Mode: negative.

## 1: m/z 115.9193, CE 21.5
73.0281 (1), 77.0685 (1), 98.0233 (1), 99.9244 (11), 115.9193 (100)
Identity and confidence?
Likely inorganic or metal-containing ion. Confidence 0.80. Retention 23.5 min.

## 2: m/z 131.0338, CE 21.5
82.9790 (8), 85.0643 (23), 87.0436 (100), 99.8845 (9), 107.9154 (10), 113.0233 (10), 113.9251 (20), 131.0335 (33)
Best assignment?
Precursor loses H2O to 113.0233, CO2 to 87.0436. No confident formula. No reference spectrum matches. Retention 23.5 min.

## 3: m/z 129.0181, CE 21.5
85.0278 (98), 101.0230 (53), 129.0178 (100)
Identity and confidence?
Likely formula C5H6O4 ([M-H]-, ion C5H5O4-). The spectrum may be mixed. Retention 23.5 min.

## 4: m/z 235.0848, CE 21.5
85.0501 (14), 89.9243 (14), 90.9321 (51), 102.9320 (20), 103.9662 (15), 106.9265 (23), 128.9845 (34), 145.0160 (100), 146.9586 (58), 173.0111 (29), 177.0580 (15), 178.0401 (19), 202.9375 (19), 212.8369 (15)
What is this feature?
Likely inorganic or metal-containing ion. A better scan would help confirm this. Confidence 0.78. Retention 23.5 min.

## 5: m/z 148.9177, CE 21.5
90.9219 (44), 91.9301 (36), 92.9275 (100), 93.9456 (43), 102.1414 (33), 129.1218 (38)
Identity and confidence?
Likely inorganic or metal-containing ion. Confidence 0.80. Retention 23.5 min.

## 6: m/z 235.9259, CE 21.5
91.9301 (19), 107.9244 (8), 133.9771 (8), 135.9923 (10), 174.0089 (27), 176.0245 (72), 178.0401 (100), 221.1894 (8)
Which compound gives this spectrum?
Likely inorganic or metal-containing ion. A better scan would help confirm this. Confidence 0.78. The spectrum may be mixed. Retention 23.5 min.

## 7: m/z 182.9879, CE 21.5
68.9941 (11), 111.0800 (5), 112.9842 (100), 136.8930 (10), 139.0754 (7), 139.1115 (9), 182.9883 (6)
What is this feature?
Likely inorganic or metal-containing ion. Confidence 0.80. Retention 23.5 min.

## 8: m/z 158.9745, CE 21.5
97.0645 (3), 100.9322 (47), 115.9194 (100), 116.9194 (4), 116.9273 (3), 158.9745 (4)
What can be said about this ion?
Likely inorganic or metal-containing ion. Confidence 0.80. Retention 23.5 min.

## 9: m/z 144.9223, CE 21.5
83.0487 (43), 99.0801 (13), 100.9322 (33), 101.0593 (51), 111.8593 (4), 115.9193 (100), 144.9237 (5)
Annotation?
Likely inorganic or metal-containing ion. Confidence 0.80. Retention 23.6 min.

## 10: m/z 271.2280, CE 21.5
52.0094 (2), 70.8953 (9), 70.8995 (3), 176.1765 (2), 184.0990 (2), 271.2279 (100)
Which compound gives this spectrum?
Tentative composition C16H31O3-. Retention 23.6 min.

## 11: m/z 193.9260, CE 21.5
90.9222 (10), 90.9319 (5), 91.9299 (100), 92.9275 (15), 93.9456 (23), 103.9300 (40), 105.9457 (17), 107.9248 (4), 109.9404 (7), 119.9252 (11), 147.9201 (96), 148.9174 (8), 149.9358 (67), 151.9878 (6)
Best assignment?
Likely inorganic or metal-containing ion. Confidence 0.80. Retention 23.6 min.

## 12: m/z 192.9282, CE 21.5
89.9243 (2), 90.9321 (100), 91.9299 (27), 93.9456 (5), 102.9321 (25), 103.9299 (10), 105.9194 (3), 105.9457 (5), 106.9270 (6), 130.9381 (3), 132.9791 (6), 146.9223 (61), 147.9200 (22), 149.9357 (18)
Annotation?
Likely inorganic or metal-containing ion. Confidence 0.80. Retention 23.6 min.

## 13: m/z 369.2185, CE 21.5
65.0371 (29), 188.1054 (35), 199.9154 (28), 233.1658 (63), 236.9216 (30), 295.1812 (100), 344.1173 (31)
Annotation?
Tentative composition C22H29N2O3-. A better scan would help confirm this. Confidence 0.80. Retention 23.6 min.
Peak assignments: 233.1658 C14H21N2O- | 295.1812 C19H23N2O-

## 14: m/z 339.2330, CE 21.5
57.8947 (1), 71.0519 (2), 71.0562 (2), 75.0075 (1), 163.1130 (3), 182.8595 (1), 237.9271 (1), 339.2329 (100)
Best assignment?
The ion is C23H31O2-. A better scan would help confirm this. Retention 23.6 min.

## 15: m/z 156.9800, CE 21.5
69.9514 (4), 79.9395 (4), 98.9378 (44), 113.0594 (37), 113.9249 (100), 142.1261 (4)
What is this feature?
Likely inorganic or metal-containing ion. Confidence 0.80. The spectrum may be mixed. Retention 23.6 min.

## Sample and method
Sample origin: Solanum lycopersicum
Instrument: Thermo Q Exactive Plus Orbitrap
Extract: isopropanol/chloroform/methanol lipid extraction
Material: roots
Method: C30 reversed phase, negative mode
Treatment: control (no waterlogging)
Strain: Moneymaker
Sample: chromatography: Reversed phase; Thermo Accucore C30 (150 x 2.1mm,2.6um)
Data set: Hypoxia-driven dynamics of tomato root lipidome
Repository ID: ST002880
